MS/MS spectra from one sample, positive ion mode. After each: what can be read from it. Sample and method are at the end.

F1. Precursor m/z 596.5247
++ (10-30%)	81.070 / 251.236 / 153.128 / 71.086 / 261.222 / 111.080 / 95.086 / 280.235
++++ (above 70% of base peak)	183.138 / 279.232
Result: C36H70NO5+; most likely C36H66O5 as [M+NH4]+. No structure assigned. This scan alone may not settle the call. (p = 0.75). Retention 6.5 min.
Peak assignments: 71.086 = C5H11+; 81.070 = C6H9+; 95.086 = C7H11+; 111.080 = C7H11O+; 153.128 = C10H17O+; 183.138 = C11H19O2+; 251.236 = C17H31O+; 261.222 = C18H29O+; 279.232 = C18H31O2+

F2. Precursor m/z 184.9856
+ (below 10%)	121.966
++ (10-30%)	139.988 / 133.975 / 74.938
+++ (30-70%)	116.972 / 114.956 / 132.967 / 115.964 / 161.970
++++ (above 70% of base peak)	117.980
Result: Likely inorganic or metal-containing ion. (p = 0.80). Retention 6.5 min.

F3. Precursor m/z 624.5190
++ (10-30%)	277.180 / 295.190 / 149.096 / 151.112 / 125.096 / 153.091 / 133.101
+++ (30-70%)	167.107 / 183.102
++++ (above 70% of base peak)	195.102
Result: Tentative composition C37H70NO6+. (p = 0.52). Retention 6.5 min.
Peak assignments: 125.096 = C8H13O+; 133.101 = C10H13+; 149.096 = C10H13O+; 151.112 = C10H15O+; 153.091 = C9H13O2+; 167.107 = C10H15O2+; 183.102 = C10H15O3+; 195.102 = C11H15O3+; 277.180 = C17H25O3+; 295.190 = C17H27O4+

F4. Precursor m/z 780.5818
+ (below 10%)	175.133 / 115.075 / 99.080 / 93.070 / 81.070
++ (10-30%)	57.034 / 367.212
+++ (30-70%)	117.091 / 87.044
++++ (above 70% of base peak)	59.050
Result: Fragments with one fitting formula: 93.070 C7H9+, 87.044 C4H7O2+, 81.070 C6H9+, 59.050 C3H7O+, 57.034 C3H5O+. Retention 6.5 min.

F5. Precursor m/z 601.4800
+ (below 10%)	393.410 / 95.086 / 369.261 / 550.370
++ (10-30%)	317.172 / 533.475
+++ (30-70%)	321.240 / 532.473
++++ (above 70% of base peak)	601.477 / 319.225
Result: C36H66NaO5+; most likely C36H66O5 as [M+Na]+. No structure assigned. This ion alone may not settle the call. (p = 0.73). Retention 6.5 min.
Peak assignments: 95.086 = C7H11+; 317.172 = C17H26NaO4+; 321.240 = C18H34NaO3+; 369.261 = C19H38NaO5+; 393.410 = C27H53O+; 601.477 = C36H66NaO5+ precursor

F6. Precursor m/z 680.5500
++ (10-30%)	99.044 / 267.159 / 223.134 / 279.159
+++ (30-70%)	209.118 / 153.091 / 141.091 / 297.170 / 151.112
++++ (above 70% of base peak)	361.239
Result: Formula candidates: C40H74NO7+ 0.23. Retention 6.4 min.

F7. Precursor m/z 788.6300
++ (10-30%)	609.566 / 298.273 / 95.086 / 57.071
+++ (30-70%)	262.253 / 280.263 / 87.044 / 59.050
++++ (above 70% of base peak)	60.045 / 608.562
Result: C44H86NO10+; most likely C44H85NO10 as [M+H]+. No structure assigned. (p = 0.87). Retention 6.4 min.
Peak assignments: 57.071 = C4H9+; 59.050 = C3H7O+; 60.045 = C2H6NO+; 87.044 = C4H7O2+; 95.086 = C7H11+; 262.253 = C18H32N+; 280.263 = C18H34NO+; 298.273 = C18H36NO2+; 608.562 = C38H74NO4+

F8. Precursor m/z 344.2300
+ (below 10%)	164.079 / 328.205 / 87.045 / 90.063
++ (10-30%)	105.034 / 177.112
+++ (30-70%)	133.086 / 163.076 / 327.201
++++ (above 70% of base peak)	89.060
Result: Likely heptaethylene glycol, OCCOCCOCCOCCOCCOCCOCCO (C14H30O8, [M+NH4]+). Class: Organooxygen compounds. (p = 0.88). Retention 6.5 min.
Candidates for C14H30O8 [M+NH4]+, with the chance of each: heptaethylene glycol, OCCOCCOCCOCCOCCOCCOCCO (0.88); not listed (0.12)
Peak assignments: 87.045 = C4H7O2+; 89.060 = C4H9O2+ (piece *CCOCCO); 105.034 = C7H5O+; 133.086 = C6H13O3+ (piece *CCOCCOCCO); 163.076 = C10H11O2+; 177.112 = C8H17O4+ (piece *CCOCCOCCOCCO); 327.201 = C14H31O8+

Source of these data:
Organism or sample type: Homo sapiens
Acquired on: Q Exactive
Study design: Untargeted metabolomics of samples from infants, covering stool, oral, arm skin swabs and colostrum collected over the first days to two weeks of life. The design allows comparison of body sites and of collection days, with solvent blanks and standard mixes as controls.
Run details: extract: ethanol-water (9:1); material: feces; method: C18 reverse phase, positive ESI, Q Exactive; time: day 2
Accession: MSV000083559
